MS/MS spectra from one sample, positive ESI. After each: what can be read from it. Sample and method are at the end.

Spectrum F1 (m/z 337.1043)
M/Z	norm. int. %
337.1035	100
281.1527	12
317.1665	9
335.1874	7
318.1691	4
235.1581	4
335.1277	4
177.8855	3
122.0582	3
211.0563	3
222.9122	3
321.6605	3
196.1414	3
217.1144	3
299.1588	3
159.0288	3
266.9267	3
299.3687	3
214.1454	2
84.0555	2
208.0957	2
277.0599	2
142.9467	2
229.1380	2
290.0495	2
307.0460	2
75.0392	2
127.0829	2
Ion formula probably C18H18NaO5+. This ion alone may not settle the call. Retention 37 s.

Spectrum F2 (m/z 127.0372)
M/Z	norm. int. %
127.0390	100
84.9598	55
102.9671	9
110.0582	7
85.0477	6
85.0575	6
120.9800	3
Reads as inorganic or metal-containing ion. (p = 0.80). Retention 38 s.

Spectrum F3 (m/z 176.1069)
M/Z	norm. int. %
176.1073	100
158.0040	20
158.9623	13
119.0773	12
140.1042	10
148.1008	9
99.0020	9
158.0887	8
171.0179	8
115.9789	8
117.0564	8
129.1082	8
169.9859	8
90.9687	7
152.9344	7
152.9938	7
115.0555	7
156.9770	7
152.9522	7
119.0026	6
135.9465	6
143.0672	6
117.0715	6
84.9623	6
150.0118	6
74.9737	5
Ion formula probably C11H14NO+. Retention 40 s.

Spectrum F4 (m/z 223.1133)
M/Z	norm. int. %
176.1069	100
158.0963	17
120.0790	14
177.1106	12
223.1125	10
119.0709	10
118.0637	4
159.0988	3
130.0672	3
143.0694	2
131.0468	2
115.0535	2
By mass alone: 119.0709 C5H11O3+. Retention 40 s.

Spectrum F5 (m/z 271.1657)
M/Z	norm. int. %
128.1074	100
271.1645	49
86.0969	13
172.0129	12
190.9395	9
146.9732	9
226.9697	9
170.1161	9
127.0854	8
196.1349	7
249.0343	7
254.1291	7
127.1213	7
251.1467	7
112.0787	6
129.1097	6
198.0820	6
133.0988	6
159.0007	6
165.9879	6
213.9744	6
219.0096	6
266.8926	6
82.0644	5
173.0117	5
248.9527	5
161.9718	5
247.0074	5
C13H23N2O4+; most likely C13H22N2O4 as [M+H]+. No structure assigned. This scan alone may not settle the call. (p = 0.74). Retention 43 s.
Peaks: 82.0644 C5H8N+; 86.0969 C5H12N+; 127.0854 C6H11N2O+; 128.1074 C7H14NO+; 196.1349 C11H18NO2+ (loss of C2H5NO2); 271.1645 C13H23N2O4+ (precursor)

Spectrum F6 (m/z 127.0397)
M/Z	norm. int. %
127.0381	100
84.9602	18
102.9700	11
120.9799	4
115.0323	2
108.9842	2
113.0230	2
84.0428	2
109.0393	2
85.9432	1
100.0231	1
Ion formula probably C6H7O3+. This scan alone may not settle the call. Retention 43 s.

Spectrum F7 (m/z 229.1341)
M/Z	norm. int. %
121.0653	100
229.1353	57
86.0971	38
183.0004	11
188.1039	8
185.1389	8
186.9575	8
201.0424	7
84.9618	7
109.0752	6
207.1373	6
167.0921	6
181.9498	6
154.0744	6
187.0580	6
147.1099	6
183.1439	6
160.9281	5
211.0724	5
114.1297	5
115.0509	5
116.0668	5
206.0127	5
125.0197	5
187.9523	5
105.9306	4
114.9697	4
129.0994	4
C14H17N2O+; most likely C14H16N2O as [M+H]+. No structure assigned. (p = 0.80). Retention 45 s.
Possible structures for C14H16N2O [M+H]+ (probability): 1-(4-methoxyphenyl)-N-(pyridin-2-ylmethyl)methanamine, COc1ccc(CNCc2ccccn2)cc1 0.06; 1-(4-methoxyphenyl)-N-(pyridin-4-ylmethyl)methanamine, COc1ccc(CNCc2ccncc2)cc1 0.04; something else 0.90
Peaks: 86.0971 C5H12N+; 109.0752 C6H9N2+; 121.0653 C8H9O+; 229.1353 C14H17N2O+ (precursor)

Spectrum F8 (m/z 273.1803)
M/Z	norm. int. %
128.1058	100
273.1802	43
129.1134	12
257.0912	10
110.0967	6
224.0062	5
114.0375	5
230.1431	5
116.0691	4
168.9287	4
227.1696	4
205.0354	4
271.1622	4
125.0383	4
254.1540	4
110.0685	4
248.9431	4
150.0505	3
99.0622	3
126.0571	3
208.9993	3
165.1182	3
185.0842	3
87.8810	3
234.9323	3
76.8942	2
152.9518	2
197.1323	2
C13H25N2O4+; most likely C13H24N2O4 as [M+H]+. No structure assigned. This scan alone may not settle the call. (p = 0.85). Retention 48 s.
Peaks: 110.0967 C7H12N+; 128.1058 C7H14NO+; 273.1802 C13H25N2O4+ (precursor)

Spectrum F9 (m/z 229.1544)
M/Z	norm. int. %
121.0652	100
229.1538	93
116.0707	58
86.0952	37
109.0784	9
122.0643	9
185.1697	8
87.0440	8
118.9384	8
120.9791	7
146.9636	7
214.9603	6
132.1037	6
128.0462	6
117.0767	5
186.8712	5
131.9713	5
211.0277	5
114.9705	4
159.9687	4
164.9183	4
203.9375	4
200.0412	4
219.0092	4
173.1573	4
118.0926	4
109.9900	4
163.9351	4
C11H21N2O3+; most likely C11H20N2O3 as [M+H]+. No structure assigned. (p = 0.73). Retention 53 s.
Peaks: 87.0440 C4H7O2+; 116.0707 C5H10NO2+; 121.0652 C8H9O+; 229.1538 C11H21N2O3+ (precursor)

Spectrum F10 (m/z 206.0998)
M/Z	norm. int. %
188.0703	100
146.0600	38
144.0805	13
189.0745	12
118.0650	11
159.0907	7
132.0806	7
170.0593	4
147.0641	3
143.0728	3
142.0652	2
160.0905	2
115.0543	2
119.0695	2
By mass alone: 144.0805 C10H10N+, 132.0806 C9H10N+, 118.0650 C8H8N+. Retention 56 s.

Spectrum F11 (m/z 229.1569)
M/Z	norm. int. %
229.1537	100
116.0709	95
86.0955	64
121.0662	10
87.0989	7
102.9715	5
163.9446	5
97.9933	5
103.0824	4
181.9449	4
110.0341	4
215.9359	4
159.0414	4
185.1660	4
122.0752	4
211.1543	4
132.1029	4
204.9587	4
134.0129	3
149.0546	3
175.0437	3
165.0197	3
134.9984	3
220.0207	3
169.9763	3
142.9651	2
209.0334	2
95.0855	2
C11H21N2O3+; most likely C11H20N2O3 as [M+H]+. No structure assigned. Likely class: Carboxylic acids and derivatives. This scan alone may not settle the call. (p = 0.79). Retention 58 s.
Possible structures for C11H20N2O3 [M+H]+ (probability): H-Ile-Pro-OH, CCC(C)C(N)C(=O)N1CCCC1C(=O)O 0.12; Leucylproline, CC(C)CC(N)C(=O)N1CCCC1C(=O)O 0.07; something else 0.81
Peaks: 86.0955 C5H12N+; 116.0709 C5H10NO2+; 229.1537 C11H21N2O3+ (precursor)

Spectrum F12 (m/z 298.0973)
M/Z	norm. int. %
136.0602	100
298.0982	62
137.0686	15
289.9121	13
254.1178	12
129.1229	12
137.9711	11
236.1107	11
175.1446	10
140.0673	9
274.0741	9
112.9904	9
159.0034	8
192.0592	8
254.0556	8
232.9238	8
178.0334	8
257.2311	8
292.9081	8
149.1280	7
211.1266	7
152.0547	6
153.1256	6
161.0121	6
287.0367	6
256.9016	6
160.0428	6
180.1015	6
[M+H]+ of C11H15N5O3S; best candidate, uncertain: 5'-methylthioadenosine, CSCC1OC(n2cnc3c(N)ncnc32)C(O)C1O. This scan alone may not settle the call. (p = 0.61). Retention 65 s.
Possible structures for C11H15N5O3S [M+H]+ (probability): 5'-methylthioadenosine, CSCC1OC(n2cnc3c(N)ncnc32)C(O)C1O 0.61; CSC1C(O)C(CO)OC1n1cnc2c(N)ncnc21 0.04; CC1(n2cnc3c(N)ncnc32)OC(CO)C(O)C1S 0.04; something else 0.31
Peaks: 160.0428 C6H10NO2S+; 178.0334 C9H8NOS+; 192.0592 C9H10N3S+; 298.0982 C11H16N5O3S+ (precursor)

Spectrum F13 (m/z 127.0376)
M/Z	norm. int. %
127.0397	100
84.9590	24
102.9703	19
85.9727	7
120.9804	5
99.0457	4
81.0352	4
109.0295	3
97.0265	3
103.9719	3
Reads as inorganic or metal-containing ion. (p = 0.80). Retention 73 s.

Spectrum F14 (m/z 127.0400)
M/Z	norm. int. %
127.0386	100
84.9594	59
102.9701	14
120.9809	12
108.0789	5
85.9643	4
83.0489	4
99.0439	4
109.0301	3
Ion formula probably C6H7O3+. Retention 75 s.

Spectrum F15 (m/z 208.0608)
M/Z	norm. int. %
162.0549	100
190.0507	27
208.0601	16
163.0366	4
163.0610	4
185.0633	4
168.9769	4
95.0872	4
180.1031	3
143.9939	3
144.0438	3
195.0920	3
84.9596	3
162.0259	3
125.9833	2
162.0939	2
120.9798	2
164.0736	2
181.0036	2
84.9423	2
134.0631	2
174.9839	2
C10H10NO4+; most likely C10H9NO4 as [M+H]+. No structure assigned. This scan alone may not settle the call. (p = 0.88). Retention 91 s.
Peaks: 162.0549 C9H8NO2+ (loss of CH2O2); 190.0507 C10H8NO3+ (loss of H2O); 208.0601 C10H10NO4+ (precursor)

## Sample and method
Organism: Homo sapiens
Instrument: impact
Run details: clinical group: healthy; material: feces; extract: ethanol-water (9:1); time: day 24; method: C18 reverse phase, ESI positive, Maxis Impact HD
Dataset: Malawi Legume Study
Keywords: Stool, metabolomics
